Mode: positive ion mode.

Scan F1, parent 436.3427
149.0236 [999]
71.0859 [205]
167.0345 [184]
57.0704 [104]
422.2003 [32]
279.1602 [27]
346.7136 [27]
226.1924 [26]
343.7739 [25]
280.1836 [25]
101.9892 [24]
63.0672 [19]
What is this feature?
Likely formula C26H42O4 ([M+NH4]+, ion C26H46NO4+). Class: Benzene and substituted derivatives. Observed at 12.8 min.
Ranked candidates for C26H42O4 [M+NH4]+: Dinonyl phthalate, CCCCCCCCCOC(=O)c1ccccc1C(=O)OCCCCCCCCC: 11%; Octyl decyl phthalate, CCCCCCCCCCOC(=O)c1ccccc1C(=O)OCCCCCCCC: 5%; 1-O-heptyl 2-O-undecyl benzene-1,2-dicarboxylate, CCCCCCCCCCCOC(=O)c1ccccc1C(=O)OCCCCCCC: 4%; bis(2-ethylheptyl) benzene-1,2-dicarboxylate, CCCCCC(CC)COC(=O)c1ccccc1C(=O)OCC(CC)CCCCC: 3%; other: 77%
Fragment ions: 57.0704 = C4H9+; 71.0859 = C5H11+; 149.0236 = C8H5O3+; 167.0345 = C8H7O4+

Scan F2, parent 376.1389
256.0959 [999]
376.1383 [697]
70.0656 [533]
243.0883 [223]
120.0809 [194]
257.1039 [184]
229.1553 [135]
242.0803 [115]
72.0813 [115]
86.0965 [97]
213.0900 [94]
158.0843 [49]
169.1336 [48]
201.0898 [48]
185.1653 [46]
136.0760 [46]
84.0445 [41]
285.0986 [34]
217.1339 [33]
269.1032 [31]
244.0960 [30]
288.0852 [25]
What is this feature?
Small ions: 120.0809 C8H10N+, 86.0965 C5H12N+, 72.0813 C4H10N+, 70.0656 C4H8N+. Commonly read as 120.0809 (phenylalanine immonium), 70.0656 (proline immonium), though other structures fit. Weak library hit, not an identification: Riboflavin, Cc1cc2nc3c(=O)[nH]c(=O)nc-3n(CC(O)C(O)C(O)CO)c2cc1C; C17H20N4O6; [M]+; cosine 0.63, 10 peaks. Observed at 5.5 min.

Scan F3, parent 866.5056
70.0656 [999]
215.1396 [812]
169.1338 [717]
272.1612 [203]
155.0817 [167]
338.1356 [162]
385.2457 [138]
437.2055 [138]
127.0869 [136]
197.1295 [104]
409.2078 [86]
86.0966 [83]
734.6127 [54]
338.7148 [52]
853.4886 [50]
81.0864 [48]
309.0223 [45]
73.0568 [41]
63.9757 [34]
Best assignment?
Small ions: 169.1338 C9H17N2O+, 155.0817 C7H11N2O2+, 127.0869 C6H11N2O+, 86.0966 C5H12N+, 70.0656 C4H8N+. Commonly read as 70.0656 (proline immonium), though other structures fit. Observed at 6.4 min.

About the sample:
Organism or sample type: Eubacterium hallii
Acquired on: Q Exactive
Preparation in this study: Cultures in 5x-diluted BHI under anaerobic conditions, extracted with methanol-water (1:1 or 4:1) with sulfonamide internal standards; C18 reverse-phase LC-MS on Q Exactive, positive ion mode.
This injection: setting: anaerobic culture; time: 48 h; extract: methanol-water (1:1); medium: diluted BHI (5x) with added chemical compounds; method: C18 reverse phase, positive mode, Q Exactive
Title: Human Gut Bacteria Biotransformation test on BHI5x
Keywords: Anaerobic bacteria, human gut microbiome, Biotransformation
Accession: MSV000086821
